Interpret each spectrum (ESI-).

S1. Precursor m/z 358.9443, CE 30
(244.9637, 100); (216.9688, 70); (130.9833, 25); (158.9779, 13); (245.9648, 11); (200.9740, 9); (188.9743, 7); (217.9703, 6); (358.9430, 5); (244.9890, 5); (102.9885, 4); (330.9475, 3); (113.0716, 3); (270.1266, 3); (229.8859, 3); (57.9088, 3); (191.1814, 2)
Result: Reads as inorganic or metal-containing ion. RT 0.7 min.

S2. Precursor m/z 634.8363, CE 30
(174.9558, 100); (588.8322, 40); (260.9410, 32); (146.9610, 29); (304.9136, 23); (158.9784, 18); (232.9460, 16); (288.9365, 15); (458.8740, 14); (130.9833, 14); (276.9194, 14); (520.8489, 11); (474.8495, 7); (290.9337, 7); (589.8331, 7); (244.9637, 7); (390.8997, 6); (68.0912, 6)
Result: Reads as inorganic or metal-containing ion. RT 0.7 min.

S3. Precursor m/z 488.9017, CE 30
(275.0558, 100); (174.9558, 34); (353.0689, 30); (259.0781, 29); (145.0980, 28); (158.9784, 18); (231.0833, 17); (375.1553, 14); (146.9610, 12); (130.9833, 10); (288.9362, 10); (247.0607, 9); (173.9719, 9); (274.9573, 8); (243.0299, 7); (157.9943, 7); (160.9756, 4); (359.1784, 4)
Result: Reads as inorganic or metal-containing ion. A better scan would help confirm this. RT 0.7 min.

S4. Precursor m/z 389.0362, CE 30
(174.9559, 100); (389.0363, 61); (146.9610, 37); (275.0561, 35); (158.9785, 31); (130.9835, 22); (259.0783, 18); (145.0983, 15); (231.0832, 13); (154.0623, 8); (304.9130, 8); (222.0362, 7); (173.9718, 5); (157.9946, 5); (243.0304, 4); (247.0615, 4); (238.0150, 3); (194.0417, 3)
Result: No confident match or formula. RT 0.7 min.

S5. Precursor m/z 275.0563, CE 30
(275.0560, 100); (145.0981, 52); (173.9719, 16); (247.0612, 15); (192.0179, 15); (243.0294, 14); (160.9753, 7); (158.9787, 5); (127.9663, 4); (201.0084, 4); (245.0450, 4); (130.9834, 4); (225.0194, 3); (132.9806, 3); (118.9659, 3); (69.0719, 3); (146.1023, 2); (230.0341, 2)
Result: Neutral losses: CO to 247.0612, CH4O to 243.0294. RT 0.7 min.

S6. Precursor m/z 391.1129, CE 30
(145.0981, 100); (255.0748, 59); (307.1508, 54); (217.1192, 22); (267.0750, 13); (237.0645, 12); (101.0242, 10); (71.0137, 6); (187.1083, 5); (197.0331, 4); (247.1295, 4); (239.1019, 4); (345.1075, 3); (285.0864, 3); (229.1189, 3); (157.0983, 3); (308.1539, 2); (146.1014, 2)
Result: Not annotated. RT 0.7 min.

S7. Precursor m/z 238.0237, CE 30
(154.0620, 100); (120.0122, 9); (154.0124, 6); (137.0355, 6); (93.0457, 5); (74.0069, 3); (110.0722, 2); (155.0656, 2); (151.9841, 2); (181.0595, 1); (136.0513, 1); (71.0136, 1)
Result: Tentative formulas, best first: C6H9ClN3O5- (score 0.15, explains 63%). RT 0.7 min.

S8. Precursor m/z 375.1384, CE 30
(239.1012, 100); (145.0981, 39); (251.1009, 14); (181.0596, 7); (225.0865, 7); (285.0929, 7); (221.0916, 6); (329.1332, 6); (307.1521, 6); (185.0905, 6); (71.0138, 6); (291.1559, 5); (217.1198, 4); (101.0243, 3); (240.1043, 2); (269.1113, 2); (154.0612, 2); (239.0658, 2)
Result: Tentative composition C13H24N2NaO9-. Likely class: Carboxylic acids and derivatives. This ion alone may not settle the call. RT 0.7 min.
Annotated peaks: 71.0138: C3H3O2- | 145.0981: C6H13N2O2- | 181.0596: C6H10N2NaO3- | 185.0905: C6H14N2NaO3- | 239.1012: C9H16N2NaO4- | 251.1009: C10H16N2NaO4- | 285.0929: C8H17N2O9- | 291.1559: C12H23N2O6- | 329.1332: C12H22N2NaO7-

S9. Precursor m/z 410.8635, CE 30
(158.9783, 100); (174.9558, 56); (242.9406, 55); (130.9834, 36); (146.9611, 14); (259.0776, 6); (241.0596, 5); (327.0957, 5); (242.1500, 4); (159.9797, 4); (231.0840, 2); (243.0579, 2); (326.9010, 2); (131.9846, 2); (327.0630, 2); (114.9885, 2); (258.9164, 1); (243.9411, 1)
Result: Reads as inorganic or metal-containing ion. RT 0.7 min.

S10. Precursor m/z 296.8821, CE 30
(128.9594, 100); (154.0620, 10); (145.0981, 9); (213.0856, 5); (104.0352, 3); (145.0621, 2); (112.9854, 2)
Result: Not annotated. RT 0.7 min.

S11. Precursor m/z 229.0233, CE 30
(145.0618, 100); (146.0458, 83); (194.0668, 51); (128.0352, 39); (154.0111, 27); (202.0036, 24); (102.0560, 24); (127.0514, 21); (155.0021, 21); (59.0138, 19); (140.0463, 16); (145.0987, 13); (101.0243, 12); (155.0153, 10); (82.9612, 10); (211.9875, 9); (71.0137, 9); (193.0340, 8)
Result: Unknown. RT 0.8 min.

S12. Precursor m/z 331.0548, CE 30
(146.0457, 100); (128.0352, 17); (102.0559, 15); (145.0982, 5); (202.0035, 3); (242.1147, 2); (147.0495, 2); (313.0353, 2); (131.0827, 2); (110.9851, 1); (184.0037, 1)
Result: Tentative formulas, best first: C8H16N2O10P- (score 0.65, explains 85%). Under C8H16N2O10P-: main product ions: 146.0457 C5H8NO4-, 145.0982 C6H13N2O2-, 128.0352 C5H6NO3-, 102.0559 C4H8NO2-. RT 0.8 min.

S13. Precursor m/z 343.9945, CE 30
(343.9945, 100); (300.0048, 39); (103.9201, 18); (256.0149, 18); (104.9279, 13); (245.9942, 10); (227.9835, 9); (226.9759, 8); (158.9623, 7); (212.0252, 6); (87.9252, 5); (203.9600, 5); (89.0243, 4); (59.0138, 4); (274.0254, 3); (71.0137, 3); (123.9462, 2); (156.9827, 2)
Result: Reads as inorganic or metal-containing ion. RT 0.8 min.

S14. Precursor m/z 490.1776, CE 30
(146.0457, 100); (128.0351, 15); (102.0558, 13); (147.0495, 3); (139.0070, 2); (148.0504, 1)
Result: No annotation. RT 0.8 min.

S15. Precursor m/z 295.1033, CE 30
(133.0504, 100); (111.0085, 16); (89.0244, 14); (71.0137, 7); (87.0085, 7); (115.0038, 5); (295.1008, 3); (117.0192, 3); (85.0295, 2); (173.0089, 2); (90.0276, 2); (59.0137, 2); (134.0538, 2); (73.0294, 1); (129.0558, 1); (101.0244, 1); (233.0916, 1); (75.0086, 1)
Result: Likely formula C11H20O9 ([M-H]-, ion C11H19O9-). RT 0.9 min.
Annotated peaks: 71.0137: C3H3O2- | 87.0085: C3H3O3- | 89.0244: C3H5O3- | 111.0085: C5H3O3- | 115.0038: C4H3O4- | 133.0504: C5H9O4- | 295.1008: C11H19O9- precursor
Possible structures for C11H20O9 [M-H]- (probability): O=C(O)C(O)CCCOC1OC(CO)C(O)C(O)C1O 34% | OCC1OC(OC2COCC(O)C2O)C(O)C(O)C1O 12% | OCC1OC(OC2C(O)C(O)C2CO)C(O)C(O)C1O 6% | something else 48%

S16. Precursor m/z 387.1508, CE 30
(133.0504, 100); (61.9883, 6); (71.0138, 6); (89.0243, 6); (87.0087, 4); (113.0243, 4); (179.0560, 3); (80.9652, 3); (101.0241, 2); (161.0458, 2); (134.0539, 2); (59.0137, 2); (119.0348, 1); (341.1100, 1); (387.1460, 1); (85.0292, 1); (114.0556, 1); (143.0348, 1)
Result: Tentative composition C14H27O12-. RT 0.9 min.
Annotated peaks: 71.0138: C3H3O2- | 89.0243: C3H5O3- | 133.0504: C5H9O4- | 387.1460: C14H27O12- precursor

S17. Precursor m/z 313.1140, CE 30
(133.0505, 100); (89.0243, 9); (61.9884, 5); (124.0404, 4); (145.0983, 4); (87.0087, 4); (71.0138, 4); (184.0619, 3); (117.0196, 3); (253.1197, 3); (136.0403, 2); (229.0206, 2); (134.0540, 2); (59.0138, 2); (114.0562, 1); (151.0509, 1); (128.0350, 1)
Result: Tentative composition C11H21O10-. RT 0.9 min.
Annotated peaks: 89.0243: C3H5O3- | 133.0505: C5H9O4-

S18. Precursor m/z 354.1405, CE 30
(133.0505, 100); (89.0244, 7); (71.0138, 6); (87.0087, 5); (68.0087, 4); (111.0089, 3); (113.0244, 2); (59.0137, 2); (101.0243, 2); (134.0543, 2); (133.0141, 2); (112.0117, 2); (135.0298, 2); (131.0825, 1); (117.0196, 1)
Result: No annotation. RT 0.9 min.

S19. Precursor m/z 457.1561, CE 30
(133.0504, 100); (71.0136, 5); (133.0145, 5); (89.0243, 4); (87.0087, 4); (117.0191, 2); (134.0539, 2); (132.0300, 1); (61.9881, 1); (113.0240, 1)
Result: Tentative composition C17H29O14-. RT 0.9 min.
Annotated peaks: 71.0136: C3H3O2- | 133.0145: C4H5O5- | 133.0504: C5H9O4-

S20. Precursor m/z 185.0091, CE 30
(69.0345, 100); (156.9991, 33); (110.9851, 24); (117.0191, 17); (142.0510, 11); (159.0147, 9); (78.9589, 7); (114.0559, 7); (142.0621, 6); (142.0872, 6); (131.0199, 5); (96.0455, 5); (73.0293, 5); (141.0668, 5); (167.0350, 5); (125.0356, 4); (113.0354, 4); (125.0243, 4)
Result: Likely formula C7H6O6 ([M-H]-, ion C7H5O6-). RT 0.9 min.
Annotated peaks: 69.0345: C4H5O-

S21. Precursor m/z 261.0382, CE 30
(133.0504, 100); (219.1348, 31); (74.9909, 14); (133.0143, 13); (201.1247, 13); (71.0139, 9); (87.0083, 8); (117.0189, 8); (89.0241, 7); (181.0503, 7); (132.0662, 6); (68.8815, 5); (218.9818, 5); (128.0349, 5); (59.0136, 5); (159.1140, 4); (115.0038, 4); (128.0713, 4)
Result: Unassigned. The spectrum may be mixed. RT 0.9 min.

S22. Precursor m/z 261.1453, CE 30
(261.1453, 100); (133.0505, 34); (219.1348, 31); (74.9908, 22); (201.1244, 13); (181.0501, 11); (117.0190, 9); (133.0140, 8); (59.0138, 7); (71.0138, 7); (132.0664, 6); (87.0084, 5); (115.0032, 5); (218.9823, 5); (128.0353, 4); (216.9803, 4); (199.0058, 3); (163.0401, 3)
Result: Tentative composition C11H21N2O5-. The spectrum may be mixed. RT 1.0 min.
Annotated peaks: 59.0138: C2H3O2- | 71.0138: C3H3O2- | 87.0084: C3H3O3- | 115.0032: C4H3O4- | 117.0190: C4H5O4- | 128.0353: C5H6NO3- | 132.0664: C5H10NO3- | 133.0140: C4H5O5- | 133.0505: C5H9O4- | 201.1244: C9H17N2O3- | 219.1348: C9H19N2O4- | 261.1453: C11H21N2O5- precursor

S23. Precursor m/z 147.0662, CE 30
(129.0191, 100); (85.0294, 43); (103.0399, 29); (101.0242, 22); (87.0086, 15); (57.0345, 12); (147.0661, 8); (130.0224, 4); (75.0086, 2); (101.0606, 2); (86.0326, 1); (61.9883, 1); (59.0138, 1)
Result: The ion is C6H11O4-. The spectrum may be mixed. RT 1.0 min.
Annotated peaks: 57.0345: C3H5O- | 85.0294: C4H5O2- | 87.0086: C3H3O3- | 101.0242: C4H5O3- | 103.0399: C4H7O3- | 147.0661: C6H11O4- precursor

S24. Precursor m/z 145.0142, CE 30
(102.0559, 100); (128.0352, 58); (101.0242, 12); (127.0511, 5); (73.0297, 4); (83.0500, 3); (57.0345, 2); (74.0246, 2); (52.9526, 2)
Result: The ion is C5H5O5-. Some main peaks are unassigned, so the spectrum may be mixed. RT 1.0 min.

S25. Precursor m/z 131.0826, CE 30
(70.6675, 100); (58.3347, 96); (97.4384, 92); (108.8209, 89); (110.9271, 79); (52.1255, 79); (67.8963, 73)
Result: The ion is C5H11N2O2-. A better scan would help confirm this. Some main peaks are unassigned, so the spectrum may be mixed. The spectrum may be mixed. RT 1.0 min.

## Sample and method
Mass spectrometer: Thermo Scientific Q Exactive Plus
